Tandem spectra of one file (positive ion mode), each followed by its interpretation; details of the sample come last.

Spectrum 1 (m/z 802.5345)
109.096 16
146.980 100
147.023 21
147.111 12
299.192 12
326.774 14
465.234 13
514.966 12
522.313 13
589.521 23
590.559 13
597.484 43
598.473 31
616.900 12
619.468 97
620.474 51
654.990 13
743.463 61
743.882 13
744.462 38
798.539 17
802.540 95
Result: Ion formula probably C44H78NNaO8P+. Likely class: Glycerophospholipids. (p = 0.58). RT = 732 s.
Fragment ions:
- 465.234: C23H39NaO6P+
- 522.313: C23H50NNaO8P+
- 743.463: C41H69NaO8P+ (C3H9N lost)
- 744.462: C40H68NNaO8P+ (C4H10 lost)
- 802.540: C44H78NNaO8P+ precursor

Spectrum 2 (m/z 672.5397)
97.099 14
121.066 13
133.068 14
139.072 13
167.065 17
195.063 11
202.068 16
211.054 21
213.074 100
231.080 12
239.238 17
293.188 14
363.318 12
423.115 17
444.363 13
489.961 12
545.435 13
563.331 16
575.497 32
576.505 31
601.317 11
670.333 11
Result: Ion formula probably C38H74NO8+. RT = 564 s

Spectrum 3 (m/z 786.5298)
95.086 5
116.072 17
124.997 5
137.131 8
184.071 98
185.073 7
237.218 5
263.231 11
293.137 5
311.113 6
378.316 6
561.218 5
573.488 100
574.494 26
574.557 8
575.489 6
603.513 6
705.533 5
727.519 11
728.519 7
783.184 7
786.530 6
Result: Probably PS 36:3, C42H76NO10P, as [M+H]+. (p = 0.84). RT = 547 s.
Fragment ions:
- 95.086: C7H11+
- 116.072: C5H10NO2+
- 137.131: C10H17+
- 293.137: C16H21O5+
- 311.113: C15H19O7+
- 378.316: C27H40N+
- 573.488: C37H65O4+
- 574.557: C38H72NO2+
- 728.519: C40H75NO8P+ (C2H2O2 lost)
- 786.530: C42H77NO10P+ precursor

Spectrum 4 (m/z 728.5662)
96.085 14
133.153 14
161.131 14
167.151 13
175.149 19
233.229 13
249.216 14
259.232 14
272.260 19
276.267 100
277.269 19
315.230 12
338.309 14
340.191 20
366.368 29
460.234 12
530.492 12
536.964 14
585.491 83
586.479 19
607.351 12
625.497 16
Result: Ion formula probably C41H78NO9+. Likely class: Sphingolipids. (p = 0.84). RT = 538 s.
Fragment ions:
- 161.131: C12H17+
- 276.267: C19H34N+
- 315.230: C21H31O2+
- 340.191: C21H26NO3+
- 530.492: C35H64NO2+
- 585.491: C38H65O4+
- 625.497: C37H69O7+

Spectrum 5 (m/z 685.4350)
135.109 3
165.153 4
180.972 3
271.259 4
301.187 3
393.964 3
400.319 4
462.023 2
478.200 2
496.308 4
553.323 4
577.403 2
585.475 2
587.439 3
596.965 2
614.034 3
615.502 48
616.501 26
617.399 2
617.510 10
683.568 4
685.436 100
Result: Ion formula probably C42H63NaO4P+. This ion alone may not settle the call. RT = 632 s

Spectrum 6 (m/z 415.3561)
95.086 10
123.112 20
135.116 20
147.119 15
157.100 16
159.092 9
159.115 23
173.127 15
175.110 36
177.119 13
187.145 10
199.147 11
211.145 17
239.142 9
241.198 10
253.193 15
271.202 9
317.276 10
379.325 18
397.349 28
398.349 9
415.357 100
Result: The ion is C28H47O2+. RT = 505 s

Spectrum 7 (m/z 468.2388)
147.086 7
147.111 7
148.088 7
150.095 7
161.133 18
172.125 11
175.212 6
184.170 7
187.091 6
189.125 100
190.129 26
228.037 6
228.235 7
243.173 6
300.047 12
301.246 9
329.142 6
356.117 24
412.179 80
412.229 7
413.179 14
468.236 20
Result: Small ions: 161.133 C12H17+, 147.111 C6H15N2O2+. RT = 533 s

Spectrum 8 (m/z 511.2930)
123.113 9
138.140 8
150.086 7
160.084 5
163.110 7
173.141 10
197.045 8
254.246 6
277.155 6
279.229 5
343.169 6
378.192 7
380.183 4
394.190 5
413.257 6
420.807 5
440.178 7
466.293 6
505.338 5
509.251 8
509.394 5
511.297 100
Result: Ion formula probably C29H45NaO4P+. This ion alone may not settle the call. RT = 515 s

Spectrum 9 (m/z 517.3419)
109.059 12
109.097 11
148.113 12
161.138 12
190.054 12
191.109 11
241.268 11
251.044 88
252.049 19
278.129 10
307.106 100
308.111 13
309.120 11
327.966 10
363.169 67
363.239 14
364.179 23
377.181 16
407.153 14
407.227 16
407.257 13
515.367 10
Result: The ion is C31H50O4P+. This scan alone may not settle the call. Much of the strong signal is not assigned to this ion. RT = 536 s

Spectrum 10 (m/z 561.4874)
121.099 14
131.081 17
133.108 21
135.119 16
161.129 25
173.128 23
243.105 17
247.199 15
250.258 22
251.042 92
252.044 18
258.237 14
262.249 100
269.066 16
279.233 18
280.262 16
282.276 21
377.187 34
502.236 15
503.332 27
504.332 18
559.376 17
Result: Ion formula probably C36H65O4+. The call may need more than this one scan. Much of the strong signal is not assigned to this ion. RT = 551 s

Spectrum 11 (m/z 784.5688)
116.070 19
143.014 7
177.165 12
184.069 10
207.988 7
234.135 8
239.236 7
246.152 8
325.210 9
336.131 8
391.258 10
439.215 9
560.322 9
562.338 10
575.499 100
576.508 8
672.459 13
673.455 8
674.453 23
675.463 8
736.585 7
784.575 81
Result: Small ions: 116.070 C5H10NO2+. RT = 603 s

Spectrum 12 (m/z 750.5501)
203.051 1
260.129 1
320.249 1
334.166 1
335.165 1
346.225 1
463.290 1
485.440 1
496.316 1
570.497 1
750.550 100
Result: Ion formula probably C41H77NNaO9+. This ion alone may not settle the call. (p = 0.61). RT = 531 s.
Fragment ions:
- 203.051: C6H12NaO6+
- 260.129: C15H18NO3+
- 334.166: C18H24NO5+
- 750.550: C41H77NNaO9+ precursor

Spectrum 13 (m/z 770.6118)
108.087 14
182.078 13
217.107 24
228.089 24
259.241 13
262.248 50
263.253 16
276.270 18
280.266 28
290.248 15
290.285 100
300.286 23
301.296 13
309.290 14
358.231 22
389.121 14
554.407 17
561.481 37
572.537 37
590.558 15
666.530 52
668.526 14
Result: Ion formula probably C44H84NO9+. (p = 0.81). RT = 575 s.
Fragment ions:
- 217.107: C10H17O5+
- 259.241: C19H31+
- 276.270: C19H34N+
- 290.248: C19H32NO+
- 290.285: C20H36N+
- 554.407: C31H56NO7+
- 572.537: C38H70NO2+
- 666.530: C39H72NO7+
- 668.526: C42H70NO5+

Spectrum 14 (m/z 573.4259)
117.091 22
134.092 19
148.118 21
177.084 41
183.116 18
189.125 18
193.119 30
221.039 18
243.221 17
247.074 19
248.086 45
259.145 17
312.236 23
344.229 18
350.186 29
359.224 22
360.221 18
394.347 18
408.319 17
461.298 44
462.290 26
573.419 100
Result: Ion formula probably C32H58N2NaO5+. This ion alone may not settle the call. (p = 0.54). RT = 514 s.
Fragment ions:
- 117.091: C6H13O2+
- 134.092: C7H13NNa+
- 183.116: C14H15+
- 189.125: C11H18NaO+
- 461.298: C24H42N2NaO5+
- 573.419: C32H58N2NaO5+ precursor

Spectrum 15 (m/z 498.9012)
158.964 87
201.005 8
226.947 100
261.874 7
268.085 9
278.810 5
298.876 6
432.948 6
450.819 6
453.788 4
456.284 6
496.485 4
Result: Likely inorganic or metal-containing ion. (p = 0.80). RT = 736 s

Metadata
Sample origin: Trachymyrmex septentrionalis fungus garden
Acquired on: maXis
This injection: material: fungus garden; extract: DCM:MeOH 2:1; method: C18 UHPLC, maXis Q-TOF ESI
Data set: 20180213 NSF FGA metadata MassIVE
